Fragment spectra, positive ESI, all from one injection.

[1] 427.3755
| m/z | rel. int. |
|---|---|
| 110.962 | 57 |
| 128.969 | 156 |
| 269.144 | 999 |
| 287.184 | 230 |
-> The ion is C26H51O4+. This scan alone may not settle the call. Some main peaks are unassigned, so the spectrum may be mixed. tR 24 s.

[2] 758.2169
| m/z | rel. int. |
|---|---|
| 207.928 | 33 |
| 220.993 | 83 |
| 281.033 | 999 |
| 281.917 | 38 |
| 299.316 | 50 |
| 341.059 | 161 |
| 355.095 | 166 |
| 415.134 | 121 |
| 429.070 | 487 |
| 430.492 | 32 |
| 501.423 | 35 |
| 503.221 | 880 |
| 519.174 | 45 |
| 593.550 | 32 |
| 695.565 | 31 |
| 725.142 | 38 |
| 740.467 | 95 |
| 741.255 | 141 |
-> Likely siloxane background ion. This scan alone may not settle the call. (p = 0.93). tR 37 s.

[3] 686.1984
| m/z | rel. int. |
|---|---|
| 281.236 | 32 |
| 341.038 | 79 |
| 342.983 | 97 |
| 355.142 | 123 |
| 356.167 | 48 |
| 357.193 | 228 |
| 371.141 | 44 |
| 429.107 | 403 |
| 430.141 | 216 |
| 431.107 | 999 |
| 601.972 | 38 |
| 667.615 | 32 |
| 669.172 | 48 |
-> Formula candidates: C24H42NNaO18P+ (78% of fragment height). tR 41 s.

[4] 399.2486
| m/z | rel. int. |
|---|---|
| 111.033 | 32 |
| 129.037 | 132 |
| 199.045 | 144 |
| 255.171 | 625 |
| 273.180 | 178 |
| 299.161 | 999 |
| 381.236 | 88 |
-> Tentatively Tri(butoxyethyl)phosphate, CCCCOCCOP(=O)(OCCOCCCC)OCCOCCCC or a related isomer (C18H39O7P, [M+H]+). (p = 0.57). tR 43 s.
Possible structures for C18H39O7P [M+H]+ (probability): Tri(butoxyethyl)phosphate, CCCCOCCOP(=O)(OCCOCCCC)OCCOCCCC: 38%; something else: 62%
Fragment ions: 255.171 C11H28O4P+ loss of C7H12O3; 299.161 C12H28O6P+ loss of C6H12O

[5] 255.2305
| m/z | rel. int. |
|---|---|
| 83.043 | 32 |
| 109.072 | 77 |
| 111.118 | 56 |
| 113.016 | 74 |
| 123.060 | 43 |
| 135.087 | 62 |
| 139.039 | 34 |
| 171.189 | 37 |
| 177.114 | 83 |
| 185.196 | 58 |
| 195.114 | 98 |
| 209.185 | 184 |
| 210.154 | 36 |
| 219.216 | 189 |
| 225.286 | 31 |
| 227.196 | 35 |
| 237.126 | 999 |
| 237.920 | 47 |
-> The ion is C16H31O2+. This scan alone may not settle the call. Some main peaks are unassigned, so the spectrum may be mixed. tR 63 s.

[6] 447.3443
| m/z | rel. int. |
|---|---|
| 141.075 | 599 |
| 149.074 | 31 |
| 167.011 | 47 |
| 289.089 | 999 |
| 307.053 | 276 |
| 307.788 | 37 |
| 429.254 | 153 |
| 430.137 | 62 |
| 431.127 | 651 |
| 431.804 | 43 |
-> Best ion formula, uncertain: C28H47O4+. This scan alone may not settle the call. Some main peaks are unassigned, so the spectrum may be mixed. tR 77 s.

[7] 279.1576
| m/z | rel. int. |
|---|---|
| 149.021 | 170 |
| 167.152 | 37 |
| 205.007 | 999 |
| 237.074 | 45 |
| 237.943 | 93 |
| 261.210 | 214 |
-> The ion is C16H23O4+. This scan alone may not settle the call. Some main peaks are unassigned, so the spectrum may be mixed. tR 78 s.

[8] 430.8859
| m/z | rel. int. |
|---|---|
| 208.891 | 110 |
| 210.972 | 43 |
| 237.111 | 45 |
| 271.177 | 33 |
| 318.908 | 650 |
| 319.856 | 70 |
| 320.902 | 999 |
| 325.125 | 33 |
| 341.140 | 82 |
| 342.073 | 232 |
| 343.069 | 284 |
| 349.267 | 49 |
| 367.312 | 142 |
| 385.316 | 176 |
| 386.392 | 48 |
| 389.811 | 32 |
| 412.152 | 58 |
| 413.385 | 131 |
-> Likely inorganic or metal-containing ion. This scan alone may not settle the call. (p = 0.76). tR 119 s.

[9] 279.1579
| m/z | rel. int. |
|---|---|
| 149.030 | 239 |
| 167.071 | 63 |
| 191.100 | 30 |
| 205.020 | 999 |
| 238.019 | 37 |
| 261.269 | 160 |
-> Best ion formula, uncertain: C16H23O4+. This scan alone may not settle the call. Some main peaks are unassigned, so the spectrum may be mixed. tR 143 s.

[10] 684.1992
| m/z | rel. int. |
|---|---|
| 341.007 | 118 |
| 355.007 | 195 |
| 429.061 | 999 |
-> Likely siloxane background ion. This scan alone may not settle the call. (p = 0.93). tR 151 s.

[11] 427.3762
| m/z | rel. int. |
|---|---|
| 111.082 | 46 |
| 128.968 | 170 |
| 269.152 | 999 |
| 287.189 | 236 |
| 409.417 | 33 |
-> The ion is C26H51O4+. This scan alone may not settle the call. Some main peaks are unassigned, so the spectrum may be mixed. tR 152 s.

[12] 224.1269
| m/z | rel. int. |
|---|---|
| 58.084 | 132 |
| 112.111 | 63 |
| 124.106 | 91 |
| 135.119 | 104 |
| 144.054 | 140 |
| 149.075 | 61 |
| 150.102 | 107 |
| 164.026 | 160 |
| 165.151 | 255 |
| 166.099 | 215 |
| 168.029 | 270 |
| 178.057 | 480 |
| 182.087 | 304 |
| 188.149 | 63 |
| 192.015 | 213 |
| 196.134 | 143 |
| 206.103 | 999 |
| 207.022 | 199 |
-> Best ion formula, uncertain: C12H18NO3+. This scan alone may not settle the call. Some main peaks are unassigned, so the spectrum may be mixed. tR 157 s.

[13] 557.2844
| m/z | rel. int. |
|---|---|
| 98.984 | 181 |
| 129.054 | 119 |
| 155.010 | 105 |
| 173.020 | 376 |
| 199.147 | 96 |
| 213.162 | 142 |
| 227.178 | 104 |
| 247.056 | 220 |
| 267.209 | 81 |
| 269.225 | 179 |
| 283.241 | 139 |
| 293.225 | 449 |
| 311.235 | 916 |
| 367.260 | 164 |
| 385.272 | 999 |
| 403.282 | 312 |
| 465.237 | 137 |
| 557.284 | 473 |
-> Likely the lipid LPG 22:6 (C28H45O9P, [M+H]+). (p = 0.85). tR 172 s.
Fragment ions: 98.984 H4O4P+; 129.054 C6H9O3+; 155.010 C3H8O5P+; 173.020 C3H10O6P+; 199.147 C15H19+; 213.162 C16H21+; 227.178 C17H23+; 247.056 C6H16O8P+; 267.209 C20H27+; 269.225 C20H29+; 283.241 C21H31+; 293.225 C22H29+; 311.235 C22H31O+; 385.272 C25H37O3+ loss of C3H9O6P; 403.282 C25H39O4+ loss of C3H7O5P; 465.237 C25H38O6P+ loss of C3H8O3; 557.284 C28H46O9P+ precursor

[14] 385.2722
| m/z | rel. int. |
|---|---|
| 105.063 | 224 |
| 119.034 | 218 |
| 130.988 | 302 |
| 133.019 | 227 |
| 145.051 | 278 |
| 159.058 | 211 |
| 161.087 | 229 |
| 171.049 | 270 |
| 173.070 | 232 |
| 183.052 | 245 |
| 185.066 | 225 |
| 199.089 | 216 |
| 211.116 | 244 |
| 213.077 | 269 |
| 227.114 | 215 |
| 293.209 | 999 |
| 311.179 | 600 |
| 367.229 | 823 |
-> The ion is C25H37O3+. This scan alone may not settle the call. Some main peaks are unassigned, so the spectrum may be mixed. tR 173 s.

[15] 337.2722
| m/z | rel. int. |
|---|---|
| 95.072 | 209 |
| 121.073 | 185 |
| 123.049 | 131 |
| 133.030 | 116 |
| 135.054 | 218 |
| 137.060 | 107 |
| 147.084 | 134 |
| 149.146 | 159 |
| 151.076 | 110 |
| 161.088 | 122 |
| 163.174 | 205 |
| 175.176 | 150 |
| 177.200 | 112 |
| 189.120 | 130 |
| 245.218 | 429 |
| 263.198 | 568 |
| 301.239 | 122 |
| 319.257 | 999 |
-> The ion is C21H37O3+. This scan alone may not settle the call. Some main peaks are unassigned, so the spectrum may be mixed. tR 174 s.

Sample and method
Species: Mus musculus
Acquired on: LTQ Orbitrap Velos Pro
Study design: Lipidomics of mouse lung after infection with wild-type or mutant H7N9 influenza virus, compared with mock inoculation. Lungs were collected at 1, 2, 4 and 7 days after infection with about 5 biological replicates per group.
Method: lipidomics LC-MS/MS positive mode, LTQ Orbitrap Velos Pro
Material: lung
Time: 4 days
Title: Mouse lung lipidomics response to a wild type infectious clone of H7N9 Influenza virus and mutants
Keywords: omics, lipidomics, H7N9
MassIVE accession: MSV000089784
